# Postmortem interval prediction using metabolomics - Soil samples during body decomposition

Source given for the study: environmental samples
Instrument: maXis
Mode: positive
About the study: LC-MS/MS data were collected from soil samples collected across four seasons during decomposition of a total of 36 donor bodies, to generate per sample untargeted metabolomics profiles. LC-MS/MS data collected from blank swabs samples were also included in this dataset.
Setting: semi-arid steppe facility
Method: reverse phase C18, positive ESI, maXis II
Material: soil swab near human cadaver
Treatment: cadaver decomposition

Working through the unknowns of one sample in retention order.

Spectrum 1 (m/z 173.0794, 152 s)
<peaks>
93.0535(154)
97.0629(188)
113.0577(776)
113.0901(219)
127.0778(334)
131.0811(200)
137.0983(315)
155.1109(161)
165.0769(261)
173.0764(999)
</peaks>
Neutral losses: C2H4O2 to 113.0577. Fragments with one fitting formula: 93.0535 C3H9O3+. No confident formula. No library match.

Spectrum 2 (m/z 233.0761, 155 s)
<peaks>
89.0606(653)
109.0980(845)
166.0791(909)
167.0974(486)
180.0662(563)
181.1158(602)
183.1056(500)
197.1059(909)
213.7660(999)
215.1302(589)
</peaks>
Ion formula probably C11H14NaO4+. Another ion of the same compound would help confirm this.

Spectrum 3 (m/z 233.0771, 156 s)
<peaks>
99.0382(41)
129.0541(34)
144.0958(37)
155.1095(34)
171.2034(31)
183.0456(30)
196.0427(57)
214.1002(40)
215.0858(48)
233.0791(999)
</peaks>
Ion formula probably C11H14NaO4+. Another ion of the same compound would help confirm this.

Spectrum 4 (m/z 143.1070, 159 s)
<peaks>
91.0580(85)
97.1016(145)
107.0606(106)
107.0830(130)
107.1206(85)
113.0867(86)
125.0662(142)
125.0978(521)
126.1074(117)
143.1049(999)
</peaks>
Likely formula C8H14O2 ([M+H]+, ion C8H15O2+).

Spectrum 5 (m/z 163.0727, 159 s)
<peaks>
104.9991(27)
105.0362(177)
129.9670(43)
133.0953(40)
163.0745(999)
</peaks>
Ion formula probably C10H11O2+. This scan alone may not settle the call.

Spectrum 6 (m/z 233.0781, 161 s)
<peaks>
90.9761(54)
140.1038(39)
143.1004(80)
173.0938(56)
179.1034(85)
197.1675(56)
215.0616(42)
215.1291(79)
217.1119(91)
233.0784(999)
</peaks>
Ion formula probably C11H14NaO4+. Another ion of the same compound would help confirm this.

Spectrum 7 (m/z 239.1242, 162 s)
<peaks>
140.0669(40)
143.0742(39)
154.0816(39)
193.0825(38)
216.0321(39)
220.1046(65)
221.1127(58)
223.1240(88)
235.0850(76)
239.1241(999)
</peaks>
Neutral losses: H2O to 221.1127, C2H6O to 193.0825. No confident formula. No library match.

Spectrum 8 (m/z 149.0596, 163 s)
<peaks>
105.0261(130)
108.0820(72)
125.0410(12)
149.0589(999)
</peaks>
Ion formula probably C9H9O2+. May be an in-source fragment.

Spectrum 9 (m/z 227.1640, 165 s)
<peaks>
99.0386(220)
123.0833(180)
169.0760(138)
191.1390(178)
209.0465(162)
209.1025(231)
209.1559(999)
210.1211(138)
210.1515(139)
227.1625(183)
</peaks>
The ion is C13H23O3+. This scan alone may not settle the call. Much of the strong signal is not assigned to this ion.

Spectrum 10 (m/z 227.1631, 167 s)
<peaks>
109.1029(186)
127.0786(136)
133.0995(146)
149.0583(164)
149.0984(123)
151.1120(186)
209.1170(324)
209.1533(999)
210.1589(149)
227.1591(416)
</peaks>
Ion formula probably C13H23O3+.
Assigned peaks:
- 209.1533 C13H21O2+
- 151.1120 C10H15O+
- 133.0995 C10H13+
- 109.1029 C8H13+

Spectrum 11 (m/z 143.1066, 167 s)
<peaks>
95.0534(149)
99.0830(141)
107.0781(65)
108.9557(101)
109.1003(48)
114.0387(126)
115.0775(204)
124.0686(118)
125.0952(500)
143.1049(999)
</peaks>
Likely formula C8H14O2 ([M+H]+, ion C8H15O2+).

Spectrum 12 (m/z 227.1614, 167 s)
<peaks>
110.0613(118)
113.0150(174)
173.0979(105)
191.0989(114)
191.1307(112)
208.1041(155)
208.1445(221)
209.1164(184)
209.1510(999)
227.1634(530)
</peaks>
Ion formula probably C13H23O3+. This scan alone may not settle the call.

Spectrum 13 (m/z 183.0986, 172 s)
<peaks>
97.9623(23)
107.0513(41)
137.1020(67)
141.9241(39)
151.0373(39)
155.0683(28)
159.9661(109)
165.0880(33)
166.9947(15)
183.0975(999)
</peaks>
Neutral losses: H2O to 165.0880, C2H4 to 155.0683. No confident formula. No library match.

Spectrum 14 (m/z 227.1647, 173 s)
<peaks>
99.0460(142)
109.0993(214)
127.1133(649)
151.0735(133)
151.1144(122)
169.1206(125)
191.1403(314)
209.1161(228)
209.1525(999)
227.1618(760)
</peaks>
Ion formula probably C13H23O3+.
Assigned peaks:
- 227.1618 C13H23O3+ (precursor)
- 209.1525 C13H21O2+
- 169.1206 C10H17O2+
- 127.1133 C8H15O+
- 109.0993 C8H13+

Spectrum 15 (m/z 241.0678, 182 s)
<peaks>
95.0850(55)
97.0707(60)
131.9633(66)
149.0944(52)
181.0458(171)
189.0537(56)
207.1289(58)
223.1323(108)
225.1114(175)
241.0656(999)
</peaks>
Ion formula probably C9H14NaO6+. This scan alone may not settle the call.

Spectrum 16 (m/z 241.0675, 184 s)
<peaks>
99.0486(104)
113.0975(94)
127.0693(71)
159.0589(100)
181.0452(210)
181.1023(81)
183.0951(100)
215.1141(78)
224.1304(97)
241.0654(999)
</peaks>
Ion formula probably C9H14NaO6+.

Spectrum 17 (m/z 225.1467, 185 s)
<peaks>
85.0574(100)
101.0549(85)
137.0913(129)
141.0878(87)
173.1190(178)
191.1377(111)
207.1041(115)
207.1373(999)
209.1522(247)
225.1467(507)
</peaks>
Likely formula C13H20O3 ([M+H]+, ion C13H21O3+). This scan alone may not settle the call.
Assigned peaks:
- 225.1467 C13H21O3+ (precursor)
- 207.1373 C13H19O2+
- 173.1190 C9H17O3+

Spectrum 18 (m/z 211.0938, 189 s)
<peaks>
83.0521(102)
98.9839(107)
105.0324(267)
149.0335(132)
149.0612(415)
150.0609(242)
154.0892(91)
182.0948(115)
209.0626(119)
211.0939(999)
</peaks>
The ion is C11H15O4+. This scan alone may not settle the call.

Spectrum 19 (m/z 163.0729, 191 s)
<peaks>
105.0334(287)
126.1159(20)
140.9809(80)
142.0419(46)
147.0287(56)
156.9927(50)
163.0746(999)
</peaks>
The ion is C10H11O2+. This scan alone may not settle the call.
Assigned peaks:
- 163.0746 C10H11O2+ (precursor)
- 105.0334 C7H5O+
Candidates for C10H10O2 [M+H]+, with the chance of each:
- Benzoylacetone, CC(=O)CC(=O)c1ccccc1, p=0.26
- Allyl benzoate, C=CCOC(=O)c1ccccc1, p=0.13
- cyclopropyl benzoate, O=C(OC1CC1)c1ccccc1, p=0.03
- other, p=0.58

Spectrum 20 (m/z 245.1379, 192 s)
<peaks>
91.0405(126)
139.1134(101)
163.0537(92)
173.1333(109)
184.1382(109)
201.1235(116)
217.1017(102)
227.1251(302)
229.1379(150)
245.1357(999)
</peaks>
Ion formula probably C12H21O5+. This scan alone may not settle the call.

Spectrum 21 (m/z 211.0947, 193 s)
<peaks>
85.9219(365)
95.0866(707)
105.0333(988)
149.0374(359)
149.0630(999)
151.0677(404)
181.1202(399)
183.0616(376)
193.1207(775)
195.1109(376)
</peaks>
Fragments with one fitting formula: 95.0866 C7H11+. No confident formula. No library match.

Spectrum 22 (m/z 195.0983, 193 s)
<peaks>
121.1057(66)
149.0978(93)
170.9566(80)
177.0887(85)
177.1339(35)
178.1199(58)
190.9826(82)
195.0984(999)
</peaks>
The ion is C9H16NaO3+. Another ion of the same compound would help confirm this.

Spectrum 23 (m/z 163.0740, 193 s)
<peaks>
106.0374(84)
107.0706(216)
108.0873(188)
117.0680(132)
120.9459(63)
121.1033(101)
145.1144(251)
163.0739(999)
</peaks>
Ion formula probably C10H11O2+. This scan alone may not settle the call.

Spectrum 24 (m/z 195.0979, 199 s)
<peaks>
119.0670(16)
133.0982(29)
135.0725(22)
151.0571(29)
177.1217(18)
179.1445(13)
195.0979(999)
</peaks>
Ion formula probably C9H16NaO3+. Another ion of the same compound would help confirm this.

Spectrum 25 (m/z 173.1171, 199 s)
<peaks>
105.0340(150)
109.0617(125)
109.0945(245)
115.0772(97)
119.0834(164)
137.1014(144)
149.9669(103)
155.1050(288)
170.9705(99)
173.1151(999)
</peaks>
Ion formula probably C9H17O3+.

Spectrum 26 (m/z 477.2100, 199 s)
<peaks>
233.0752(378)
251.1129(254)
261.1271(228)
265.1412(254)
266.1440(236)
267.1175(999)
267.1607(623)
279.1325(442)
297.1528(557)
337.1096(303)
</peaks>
Ion formula probably C25H33O9+. This scan alone may not settle the call.

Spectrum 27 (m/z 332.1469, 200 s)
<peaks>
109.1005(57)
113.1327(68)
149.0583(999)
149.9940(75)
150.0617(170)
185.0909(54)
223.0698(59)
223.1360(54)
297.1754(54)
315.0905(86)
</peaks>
Likely formula C18H18O5 ([M+NH4]+, ion C18H22NO5+). This scan alone may not settle the call.
Assigned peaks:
- 149.0583 C9H9O2+
- 113.1327 C8H17+
- 109.1005 C8H13+
Candidates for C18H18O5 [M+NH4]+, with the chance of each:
- Diethylene glycol dibenzoate, O=C(OCCOCCOC(=O)c1ccccc1)c1ccccc1, p=0.32
- other, p=0.68

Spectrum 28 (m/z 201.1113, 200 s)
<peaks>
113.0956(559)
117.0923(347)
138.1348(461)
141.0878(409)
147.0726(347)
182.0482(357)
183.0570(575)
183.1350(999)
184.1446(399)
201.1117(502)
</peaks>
Ion formula probably C10H17O4+. This scan alone may not settle the call. Much of the strong signal is not assigned to this ion.

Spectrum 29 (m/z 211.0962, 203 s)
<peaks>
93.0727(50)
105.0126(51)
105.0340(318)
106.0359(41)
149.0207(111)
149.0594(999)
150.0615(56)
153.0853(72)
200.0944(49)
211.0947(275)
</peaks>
[M+H]+ of C11H14O4, probably 2-(2-Hydroxyethoxy)ethyl benzoate, O=C(OCCOCCO)c1ccccc1. Class: Benzene and substituted derivatives. This scan alone may not settle the call.
Assigned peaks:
- 211.0947 C11H15O4+ (precursor)
- 149.0594 C9H9O2+
- 105.0340 C7H5O+ benzoyl
Candidates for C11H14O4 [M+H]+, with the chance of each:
- 2-(2-Hydroxyethoxy)ethyl benzoate, O=C(OCCOCCO)c1ccccc1, p=0.71
- other, p=0.29

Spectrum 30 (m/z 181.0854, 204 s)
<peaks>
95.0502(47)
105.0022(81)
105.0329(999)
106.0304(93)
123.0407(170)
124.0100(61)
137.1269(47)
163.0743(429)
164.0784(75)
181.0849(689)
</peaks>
Likely formula C10H12O3 ([M+H]+, ion C10H13O3+). Class: Benzene and substituted derivatives. This scan alone may not settle the call.
Assigned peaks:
- 181.0849 C10H13O3+ (precursor)
- 163.0743 C10H11O2+
- 105.0329 C7H5O+
- 95.0502 C6H7O+
Candidates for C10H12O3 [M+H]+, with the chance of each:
- 3-hydroxypropyl benzoate, O=C(OCCCO)c1ccccc1, p=0.38
- 2-hydroxypropyl benzoate, CC(O)COC(=O)c1ccccc1, p=0.11
- 2-phenyl-1,3-dioxan-2-ol, OC1(c2ccccc2)OCCCO1, p=0.05
- other, p=0.46

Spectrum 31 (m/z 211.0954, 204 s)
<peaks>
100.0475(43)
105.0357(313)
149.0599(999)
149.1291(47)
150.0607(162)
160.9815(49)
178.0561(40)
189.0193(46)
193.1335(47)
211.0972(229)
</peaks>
[M+H]+ of C11H14O4, probably 2-(2-Hydroxyethoxy)ethyl benzoate, O=C(OCCOCCO)c1ccccc1. Class: Benzene and substituted derivatives. This scan alone may not settle the call.
Assigned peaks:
- 211.0972 C11H15O4+ (precursor)
- 149.0599 C9H9O2+
Candidates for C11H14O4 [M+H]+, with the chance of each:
- 2-(2-Hydroxyethoxy)ethyl benzoate, O=C(OCCOCCO)c1ccccc1, p=0.75
- other, p=0.25

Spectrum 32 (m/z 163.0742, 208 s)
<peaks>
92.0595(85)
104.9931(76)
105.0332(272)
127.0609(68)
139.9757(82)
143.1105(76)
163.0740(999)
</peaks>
Ion formula probably C10H11O2+.

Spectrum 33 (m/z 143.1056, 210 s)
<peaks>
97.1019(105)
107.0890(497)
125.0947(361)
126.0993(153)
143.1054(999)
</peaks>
Likely formula C8H14O2 ([M+H]+, ion C8H15O2+).

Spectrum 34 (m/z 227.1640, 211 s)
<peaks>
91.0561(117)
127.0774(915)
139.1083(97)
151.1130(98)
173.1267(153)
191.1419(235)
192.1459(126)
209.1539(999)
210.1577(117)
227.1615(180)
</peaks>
Ion formula probably C13H23O3+. Much of the strong signal is not assigned to this ion.
